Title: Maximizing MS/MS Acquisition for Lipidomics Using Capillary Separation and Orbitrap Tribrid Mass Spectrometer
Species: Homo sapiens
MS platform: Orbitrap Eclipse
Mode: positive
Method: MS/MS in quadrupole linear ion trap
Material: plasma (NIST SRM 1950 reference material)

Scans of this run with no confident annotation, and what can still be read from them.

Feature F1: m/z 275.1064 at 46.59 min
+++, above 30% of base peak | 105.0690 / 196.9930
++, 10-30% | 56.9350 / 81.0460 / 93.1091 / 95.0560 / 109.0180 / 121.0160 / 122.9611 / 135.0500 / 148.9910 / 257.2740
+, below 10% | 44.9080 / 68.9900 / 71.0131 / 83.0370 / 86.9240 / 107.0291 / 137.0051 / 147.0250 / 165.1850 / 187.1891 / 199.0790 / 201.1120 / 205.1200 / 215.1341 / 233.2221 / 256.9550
No annotation.

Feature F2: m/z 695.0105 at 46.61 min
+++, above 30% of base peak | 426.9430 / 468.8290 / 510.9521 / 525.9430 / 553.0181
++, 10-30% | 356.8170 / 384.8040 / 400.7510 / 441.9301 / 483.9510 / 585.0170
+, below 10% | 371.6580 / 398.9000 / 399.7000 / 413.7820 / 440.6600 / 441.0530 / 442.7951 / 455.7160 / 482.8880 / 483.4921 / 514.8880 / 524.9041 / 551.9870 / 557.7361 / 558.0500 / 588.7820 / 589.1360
Likely inorganic or metal-containing ion.

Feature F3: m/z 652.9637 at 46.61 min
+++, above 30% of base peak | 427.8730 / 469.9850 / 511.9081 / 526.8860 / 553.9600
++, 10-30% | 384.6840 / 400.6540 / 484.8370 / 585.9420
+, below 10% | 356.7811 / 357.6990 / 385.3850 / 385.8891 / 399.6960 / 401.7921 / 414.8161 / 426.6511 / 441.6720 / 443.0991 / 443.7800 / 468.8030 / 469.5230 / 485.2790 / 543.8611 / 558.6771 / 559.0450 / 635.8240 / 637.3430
Likely inorganic or metal-containing ion.

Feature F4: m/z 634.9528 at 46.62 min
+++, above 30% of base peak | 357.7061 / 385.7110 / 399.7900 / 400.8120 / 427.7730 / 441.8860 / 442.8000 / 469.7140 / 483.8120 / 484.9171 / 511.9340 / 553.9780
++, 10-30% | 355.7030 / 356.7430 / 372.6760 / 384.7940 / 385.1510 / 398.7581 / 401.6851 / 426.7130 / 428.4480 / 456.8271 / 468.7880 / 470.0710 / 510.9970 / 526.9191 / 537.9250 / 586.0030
Likely inorganic or metal-containing ion.

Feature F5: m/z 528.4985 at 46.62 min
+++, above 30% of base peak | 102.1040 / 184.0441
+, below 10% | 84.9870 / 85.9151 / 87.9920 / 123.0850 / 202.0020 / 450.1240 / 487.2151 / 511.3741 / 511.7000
Tentative composition C32H66NO4+.

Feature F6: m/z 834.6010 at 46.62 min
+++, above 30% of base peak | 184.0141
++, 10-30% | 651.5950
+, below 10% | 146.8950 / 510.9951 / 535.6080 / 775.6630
Ion formula C48H85NO8P+; adduct and structure open. Likely class: Glycerophospholipids. A better scan would help confirm this.

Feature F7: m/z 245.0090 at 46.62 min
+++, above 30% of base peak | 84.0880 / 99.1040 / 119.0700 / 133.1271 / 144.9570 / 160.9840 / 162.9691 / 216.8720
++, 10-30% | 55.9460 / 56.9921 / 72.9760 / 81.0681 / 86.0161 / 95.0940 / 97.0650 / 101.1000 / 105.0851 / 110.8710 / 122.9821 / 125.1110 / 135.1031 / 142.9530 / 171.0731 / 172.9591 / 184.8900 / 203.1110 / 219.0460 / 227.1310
No annotation.

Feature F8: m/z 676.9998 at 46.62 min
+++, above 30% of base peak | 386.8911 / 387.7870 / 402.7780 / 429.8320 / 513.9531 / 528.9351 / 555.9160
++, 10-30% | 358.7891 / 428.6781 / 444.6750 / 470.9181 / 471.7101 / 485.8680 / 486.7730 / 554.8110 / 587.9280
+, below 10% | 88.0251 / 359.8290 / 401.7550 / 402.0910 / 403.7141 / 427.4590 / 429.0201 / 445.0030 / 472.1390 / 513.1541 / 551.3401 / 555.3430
Likely inorganic or metal-containing ion.

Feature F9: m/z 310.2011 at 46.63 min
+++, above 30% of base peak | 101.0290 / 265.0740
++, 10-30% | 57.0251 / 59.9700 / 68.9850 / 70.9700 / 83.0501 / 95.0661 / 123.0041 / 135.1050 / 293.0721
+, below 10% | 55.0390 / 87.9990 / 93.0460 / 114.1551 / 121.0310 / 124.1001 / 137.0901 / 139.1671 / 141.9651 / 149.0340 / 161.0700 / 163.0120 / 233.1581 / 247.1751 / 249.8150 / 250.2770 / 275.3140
Tentative composition C17H28NO4+. Some main peaks are unassigned, so the spectrum may be mixed.

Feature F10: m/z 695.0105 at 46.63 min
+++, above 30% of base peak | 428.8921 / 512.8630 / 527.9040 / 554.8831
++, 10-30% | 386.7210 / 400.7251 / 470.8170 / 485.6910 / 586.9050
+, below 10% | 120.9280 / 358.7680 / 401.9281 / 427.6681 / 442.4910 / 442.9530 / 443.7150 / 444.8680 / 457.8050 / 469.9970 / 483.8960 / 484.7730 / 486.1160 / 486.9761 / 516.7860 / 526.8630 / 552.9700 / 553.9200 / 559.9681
Likely inorganic or metal-containing ion.

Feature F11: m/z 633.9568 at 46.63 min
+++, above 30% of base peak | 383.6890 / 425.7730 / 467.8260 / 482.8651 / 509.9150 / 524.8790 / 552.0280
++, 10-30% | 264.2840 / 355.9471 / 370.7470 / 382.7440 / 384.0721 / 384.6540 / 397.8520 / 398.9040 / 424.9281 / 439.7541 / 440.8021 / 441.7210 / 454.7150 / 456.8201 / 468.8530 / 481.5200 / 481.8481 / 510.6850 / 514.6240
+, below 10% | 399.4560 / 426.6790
Likely inorganic or metal-containing ion.

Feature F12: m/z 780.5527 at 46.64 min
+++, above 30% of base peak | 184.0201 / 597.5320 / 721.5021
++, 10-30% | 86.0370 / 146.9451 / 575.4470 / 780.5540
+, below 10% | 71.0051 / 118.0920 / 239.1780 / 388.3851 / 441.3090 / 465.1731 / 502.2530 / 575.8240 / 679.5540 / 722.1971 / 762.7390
Tentative composition C42H80NNaO8P+. This ion alone may not settle the call.

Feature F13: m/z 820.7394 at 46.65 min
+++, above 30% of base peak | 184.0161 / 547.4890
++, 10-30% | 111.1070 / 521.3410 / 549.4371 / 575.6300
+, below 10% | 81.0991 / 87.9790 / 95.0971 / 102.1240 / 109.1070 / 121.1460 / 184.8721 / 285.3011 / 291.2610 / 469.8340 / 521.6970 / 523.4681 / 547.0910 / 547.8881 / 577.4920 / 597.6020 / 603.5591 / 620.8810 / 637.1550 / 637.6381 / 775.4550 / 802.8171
Tentative composition C51H98NO6+.

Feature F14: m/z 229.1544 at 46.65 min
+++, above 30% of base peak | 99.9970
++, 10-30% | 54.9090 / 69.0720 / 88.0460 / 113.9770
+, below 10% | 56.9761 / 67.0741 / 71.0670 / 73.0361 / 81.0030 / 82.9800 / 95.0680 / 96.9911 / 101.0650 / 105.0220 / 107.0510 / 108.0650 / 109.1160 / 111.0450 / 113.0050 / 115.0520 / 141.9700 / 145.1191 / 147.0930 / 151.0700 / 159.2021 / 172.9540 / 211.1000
Tentative composition C11H21N2O3+. A better scan would help confirm this. Some main peaks are unassigned, so the spectrum may be mixed.

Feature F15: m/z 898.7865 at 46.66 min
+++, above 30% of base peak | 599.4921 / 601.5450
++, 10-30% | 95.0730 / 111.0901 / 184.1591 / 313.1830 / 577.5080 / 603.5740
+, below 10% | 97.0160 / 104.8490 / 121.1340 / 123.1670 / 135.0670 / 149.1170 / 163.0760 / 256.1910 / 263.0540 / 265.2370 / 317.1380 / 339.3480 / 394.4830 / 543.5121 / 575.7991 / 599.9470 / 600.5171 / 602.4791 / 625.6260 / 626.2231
Ion formula C57H104NO6+; adduct and structure open.

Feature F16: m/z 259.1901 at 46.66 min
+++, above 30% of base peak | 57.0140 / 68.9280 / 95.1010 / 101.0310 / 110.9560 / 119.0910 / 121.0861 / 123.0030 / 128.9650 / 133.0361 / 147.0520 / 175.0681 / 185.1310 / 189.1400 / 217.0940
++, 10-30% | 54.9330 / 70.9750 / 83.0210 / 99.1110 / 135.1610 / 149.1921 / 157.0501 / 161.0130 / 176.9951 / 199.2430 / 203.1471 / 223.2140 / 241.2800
Not annotated.

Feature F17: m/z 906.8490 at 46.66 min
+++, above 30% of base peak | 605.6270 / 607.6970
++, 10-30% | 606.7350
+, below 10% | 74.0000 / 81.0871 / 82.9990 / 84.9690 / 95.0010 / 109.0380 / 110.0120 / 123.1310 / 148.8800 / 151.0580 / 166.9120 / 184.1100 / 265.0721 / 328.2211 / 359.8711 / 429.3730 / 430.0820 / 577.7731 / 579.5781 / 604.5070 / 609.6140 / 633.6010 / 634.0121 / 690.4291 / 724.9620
Tentative composition C57H112NO6+.

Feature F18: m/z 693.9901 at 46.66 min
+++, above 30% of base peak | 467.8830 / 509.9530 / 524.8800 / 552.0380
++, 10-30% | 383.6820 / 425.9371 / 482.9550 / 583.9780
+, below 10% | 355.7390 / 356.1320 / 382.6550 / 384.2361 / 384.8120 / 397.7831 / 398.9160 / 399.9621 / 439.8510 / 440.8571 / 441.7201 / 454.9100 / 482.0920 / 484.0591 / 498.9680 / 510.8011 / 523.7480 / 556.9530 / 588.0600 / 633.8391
Likely inorganic or metal-containing ion.

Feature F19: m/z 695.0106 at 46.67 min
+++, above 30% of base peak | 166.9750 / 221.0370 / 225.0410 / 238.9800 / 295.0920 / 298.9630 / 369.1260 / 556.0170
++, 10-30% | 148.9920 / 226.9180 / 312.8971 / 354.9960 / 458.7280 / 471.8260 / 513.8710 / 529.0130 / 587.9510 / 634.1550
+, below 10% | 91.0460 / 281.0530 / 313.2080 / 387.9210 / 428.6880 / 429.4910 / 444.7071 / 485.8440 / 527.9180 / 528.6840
Likely inorganic or metal-containing ion. A better scan would help confirm this.
